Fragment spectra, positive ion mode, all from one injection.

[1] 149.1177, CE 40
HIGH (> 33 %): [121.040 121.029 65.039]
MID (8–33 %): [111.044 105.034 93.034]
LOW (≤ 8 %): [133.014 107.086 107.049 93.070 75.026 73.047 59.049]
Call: Ion formula probably C7H17O3+. The spectrum may be mixed. tR 1.5 min.

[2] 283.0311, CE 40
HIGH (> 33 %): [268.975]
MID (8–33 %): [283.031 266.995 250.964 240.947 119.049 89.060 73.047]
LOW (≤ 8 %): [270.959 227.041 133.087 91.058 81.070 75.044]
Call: Likely inorganic or metal-containing ion. The spectrum may be mixed. tR 1.5 min.

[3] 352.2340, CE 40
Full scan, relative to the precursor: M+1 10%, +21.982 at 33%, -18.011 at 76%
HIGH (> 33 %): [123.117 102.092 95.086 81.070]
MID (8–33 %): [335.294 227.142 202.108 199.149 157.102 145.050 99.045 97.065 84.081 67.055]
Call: Candidate ion formulas, none certain: C16H34NO7+ (score 0.50, explains 68%). Low-mass fragments fit 123.117 C9H15+, 102.092 C5H12NO+, 81.070 C6H9+. tR 1.7 min.

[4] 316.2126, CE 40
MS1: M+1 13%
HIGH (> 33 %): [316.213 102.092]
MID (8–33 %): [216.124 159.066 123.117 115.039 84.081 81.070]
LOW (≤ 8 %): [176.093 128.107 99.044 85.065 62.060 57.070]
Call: Assigned ions: 216.124 C10H18NO4+, 123.117 C9H15+, 102.092 C5H12NO+. Tentatively COC(=O)CCC(=O)OCCN1C(C)(C)CC(O)CC1(C)C or a related isomer (C16H29NO5, [M+H]+). tR 1.6 min.
Ranked candidates for C16H29NO5 [M+H]+: 0.32 COC(=O)CCC(=O)OCCN1C(C)(C)CC(O)CC1(C)C | 0.06 C=C(CC(=O)OC)OOCCN1C(C)(C)CC(O)CC1(C)C | 0.05 COC(=O)CCC(=O)OCCN1C(C)(C)CCC(O)C1(C)C | 0.03 COC(=O)CCC(=O)OC1CC(C)(C)N(CCO)C(C)(C)C1 (in silico) | 0.54 something else

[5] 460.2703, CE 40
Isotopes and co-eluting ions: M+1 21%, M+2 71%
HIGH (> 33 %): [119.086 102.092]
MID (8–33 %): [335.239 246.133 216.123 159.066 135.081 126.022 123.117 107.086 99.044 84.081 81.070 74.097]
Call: Fragments: 119.086 C9H11+, 102.092 C5H12NO+, 74.097 C4H12N+. Ion formula probably C26H38NO6+. tR 1.5 min.

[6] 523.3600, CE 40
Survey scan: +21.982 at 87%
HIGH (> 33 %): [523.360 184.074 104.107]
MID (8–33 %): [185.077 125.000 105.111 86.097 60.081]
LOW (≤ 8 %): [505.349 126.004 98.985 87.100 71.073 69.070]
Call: The ion is C26H53NO7P+. Class: Glycerophospholipids. What was isolated is the M+1 isotope of that ion. tR 1.6 min.

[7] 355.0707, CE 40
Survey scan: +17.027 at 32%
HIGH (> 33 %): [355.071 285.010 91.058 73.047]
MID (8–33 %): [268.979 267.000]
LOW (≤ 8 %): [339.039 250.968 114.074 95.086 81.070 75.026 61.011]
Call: Likely siloxane background ion. tR 1.5 min.

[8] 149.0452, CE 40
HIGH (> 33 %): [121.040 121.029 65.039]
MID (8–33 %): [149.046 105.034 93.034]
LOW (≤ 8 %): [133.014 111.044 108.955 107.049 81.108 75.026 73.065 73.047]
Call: Low-mass fragments fit 111.044 C6H7O2+. The spectrum may be mixed. tR 1.6 min.

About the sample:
Instrument: Thermo Q Exactive HF-X Orbitrap
Run details: method: positive ion data-dependent MS/MS; run type: pooled QC; material: Blood (serum); chromatography: HILIC; SeQuant ZIC- pHILIC (150 x 2.1mm,5um)
Title: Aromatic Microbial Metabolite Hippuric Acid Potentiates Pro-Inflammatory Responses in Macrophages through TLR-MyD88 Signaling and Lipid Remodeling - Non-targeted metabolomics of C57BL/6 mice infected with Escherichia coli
